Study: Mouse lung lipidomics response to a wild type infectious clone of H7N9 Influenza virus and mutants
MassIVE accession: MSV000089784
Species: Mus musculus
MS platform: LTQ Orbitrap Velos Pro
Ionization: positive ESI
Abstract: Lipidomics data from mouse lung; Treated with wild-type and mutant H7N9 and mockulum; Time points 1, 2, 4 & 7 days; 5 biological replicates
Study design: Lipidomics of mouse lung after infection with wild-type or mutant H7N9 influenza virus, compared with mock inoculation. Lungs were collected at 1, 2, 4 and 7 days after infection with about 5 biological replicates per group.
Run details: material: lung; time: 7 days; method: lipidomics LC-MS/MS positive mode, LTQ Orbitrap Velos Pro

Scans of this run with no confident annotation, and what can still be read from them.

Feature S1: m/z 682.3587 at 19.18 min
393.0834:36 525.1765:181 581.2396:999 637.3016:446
Ranked ion formulas (unconfirmed): C44H48N3O4+ (100% of fragment height). Mass differences fit C2H7N to 637.3016.

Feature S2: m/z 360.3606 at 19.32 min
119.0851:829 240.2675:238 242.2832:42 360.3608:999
[M]+ of C25H46N; a weak lead is (4-ethylphenyl)methyl-dimethyl-tetradecylazanium, CCCCCCCCCCCCCC[N+](C)(C)Cc1ccc(CC)cc1 or something close to it. Likely class: Benzene and substituted derivatives.
Annotated peaks: 119.0851 C9H11+; 240.2675 C16H34N+ (C9H12 lost); 242.2832 C16H36N+ (C9H10 lost); 360.3608 C25H46N+ precursor
Ranked candidates for C25H46N [M]+: (4-ethylphenyl)methyl-dimethyl-tetradecylazanium, CCCCCCCCCCCCCC[N+](C)(C)Cc1ccc(CC)cc1: 0.37; none of these: 0.63

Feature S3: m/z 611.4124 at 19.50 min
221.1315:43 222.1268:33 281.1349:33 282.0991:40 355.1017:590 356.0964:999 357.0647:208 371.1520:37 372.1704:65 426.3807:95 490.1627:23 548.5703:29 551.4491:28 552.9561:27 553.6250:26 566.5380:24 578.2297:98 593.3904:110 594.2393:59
Likely siloxane background ion. A better scan would help confirm this.

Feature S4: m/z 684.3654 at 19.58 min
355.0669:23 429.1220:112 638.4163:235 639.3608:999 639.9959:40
Likely siloxane background ion. A better scan would help confirm this.

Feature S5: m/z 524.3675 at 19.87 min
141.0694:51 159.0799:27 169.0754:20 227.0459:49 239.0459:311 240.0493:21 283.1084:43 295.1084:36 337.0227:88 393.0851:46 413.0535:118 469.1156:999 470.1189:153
The ion is C26H55NO7P+. Some main peaks are unassigned, so the spectrum may be mixed.

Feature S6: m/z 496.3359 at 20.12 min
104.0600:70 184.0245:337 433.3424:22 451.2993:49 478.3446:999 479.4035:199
The ion is C24H51NO7P+. A better scan would help confirm this. Some main peaks are unassigned, so the spectrum may be mixed.

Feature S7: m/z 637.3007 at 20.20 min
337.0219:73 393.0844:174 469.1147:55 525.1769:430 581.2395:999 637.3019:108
Ranked ion formulas (unconfirmed): C27H50NaO15+ (100% of fragment height). If right, neutral C27H50O15, [M+Na]+. Under C27H50NaO15+: fragment formulas: 581.2395 C23H42NaO15+, 525.1769 C19H34NaO15+, 469.1147 C15H26NaO15+, 393.0844 C11H21O15+, 337.0219 C7H13O15+. Mass differences fit C4H8 to 581.2395.

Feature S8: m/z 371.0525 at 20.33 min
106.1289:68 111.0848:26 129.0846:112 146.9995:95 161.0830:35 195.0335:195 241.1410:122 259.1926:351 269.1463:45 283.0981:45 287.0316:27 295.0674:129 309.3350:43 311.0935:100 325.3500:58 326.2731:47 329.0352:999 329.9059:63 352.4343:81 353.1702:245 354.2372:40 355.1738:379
Likely metal adduct ion. A better scan would help confirm this.

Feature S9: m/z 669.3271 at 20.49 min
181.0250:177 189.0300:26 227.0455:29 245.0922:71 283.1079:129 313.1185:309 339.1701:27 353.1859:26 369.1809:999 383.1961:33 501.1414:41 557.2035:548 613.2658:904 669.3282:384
Ranked ion formulas (unconfirmed): C41H46N2NaO5+ (100% of fragment height). Mass differences fit C4H8 to 613.2658.

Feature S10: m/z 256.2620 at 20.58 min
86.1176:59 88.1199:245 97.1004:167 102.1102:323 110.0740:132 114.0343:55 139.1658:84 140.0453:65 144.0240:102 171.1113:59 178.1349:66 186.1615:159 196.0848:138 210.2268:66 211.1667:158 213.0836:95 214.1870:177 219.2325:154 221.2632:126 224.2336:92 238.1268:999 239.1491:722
Ion formula probably C16H34NO+. Some main peaks are unassigned, so the spectrum may be mixed.

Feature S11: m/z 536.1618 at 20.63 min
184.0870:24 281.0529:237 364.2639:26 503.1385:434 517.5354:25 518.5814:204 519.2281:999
Likely siloxane background ion. A better scan would help confirm this.

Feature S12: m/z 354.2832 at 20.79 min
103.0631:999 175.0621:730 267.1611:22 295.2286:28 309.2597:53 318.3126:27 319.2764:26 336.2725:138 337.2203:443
Likely siloxane background ion. A better scan would help confirm this.

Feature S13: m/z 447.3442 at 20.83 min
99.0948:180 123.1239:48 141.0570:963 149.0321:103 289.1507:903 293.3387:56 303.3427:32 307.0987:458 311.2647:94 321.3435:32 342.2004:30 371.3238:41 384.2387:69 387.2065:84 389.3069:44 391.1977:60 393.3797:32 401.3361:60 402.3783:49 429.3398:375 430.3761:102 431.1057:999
Ion formula probably C28H47O4+. Some main peaks are unassigned, so the spectrum may be mixed.

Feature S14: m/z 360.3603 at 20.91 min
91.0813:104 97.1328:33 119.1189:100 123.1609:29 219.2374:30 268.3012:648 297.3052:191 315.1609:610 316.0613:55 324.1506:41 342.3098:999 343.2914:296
Ion formula probably C25H46N+.

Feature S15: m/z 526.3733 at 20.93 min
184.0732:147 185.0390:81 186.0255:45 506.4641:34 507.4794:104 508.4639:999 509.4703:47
Ion formula probably C26H55NO7P+. The selected precursor is its M+2 isotope peak.

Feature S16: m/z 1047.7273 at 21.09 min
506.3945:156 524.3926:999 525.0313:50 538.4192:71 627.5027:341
The ion is C52H109N2O14P2+. A better scan would help confirm this. Some main peaks are unassigned, so the spectrum may be mixed.

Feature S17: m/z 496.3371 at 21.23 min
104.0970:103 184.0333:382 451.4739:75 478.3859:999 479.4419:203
Ion formula probably C24H51NO7P+. A better scan would help confirm this. Some main peaks are unassigned, so the spectrum may be mixed.

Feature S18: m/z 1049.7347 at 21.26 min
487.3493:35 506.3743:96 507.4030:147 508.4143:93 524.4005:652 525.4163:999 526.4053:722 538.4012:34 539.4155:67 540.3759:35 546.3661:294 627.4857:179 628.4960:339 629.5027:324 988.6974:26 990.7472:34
The ion is C52H109N2O14P2+. The selected precursor is its M+2 isotope peak.

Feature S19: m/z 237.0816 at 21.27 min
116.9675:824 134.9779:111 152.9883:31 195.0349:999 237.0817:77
Likely calcium adduct ion: CaC8H21O3S+.

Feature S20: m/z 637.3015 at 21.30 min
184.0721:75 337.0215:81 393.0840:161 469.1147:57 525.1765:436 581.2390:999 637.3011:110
[M+H]+ of C33H50O8P2; best candidate, uncertain: CC(C)(C)c1ccc(OP2(=O)OCC3(CO2)COP(=O)(Oc2ccc(C(C)(C)C)cc2C(C)(C)C)OC3)c(C(C)(C)C)c1. A better scan would help confirm this.
Annotated peaks: 337.0215 C11H15O8P2+; 393.0840 C15H23O8P2+; 469.1147 C21H27O8P2+ (C12H24 lost); 525.1765 C25H35O8P2+ (C8H16 lost); 581.2390 C29H43O8P2+ (C4H8 lost); 637.3011 C33H51O8P2+ precursor
Ranked candidates for C33H50O8P2 [M+H]+: CC(C)(C)c1ccc(OP2(=O)OCC3(CO2)COP(=O)(Oc2ccc(C(C)(C)C)cc2C(C)(C)C)OC3)c(C(C)(C)C)c1: 0.60; none of these: 0.40

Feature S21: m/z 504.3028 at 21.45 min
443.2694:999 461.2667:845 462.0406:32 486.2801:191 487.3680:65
The ion is C23H48NNaO7P+. A better scan would help confirm this. Some main peaks are unassigned, so the spectrum may be mixed.

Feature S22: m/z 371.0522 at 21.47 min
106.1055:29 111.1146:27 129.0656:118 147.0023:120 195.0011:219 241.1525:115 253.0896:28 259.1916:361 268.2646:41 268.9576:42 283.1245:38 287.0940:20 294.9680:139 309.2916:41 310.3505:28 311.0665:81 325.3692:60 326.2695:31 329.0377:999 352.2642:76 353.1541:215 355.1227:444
Likely metal adduct ion. A better scan would help confirm this.
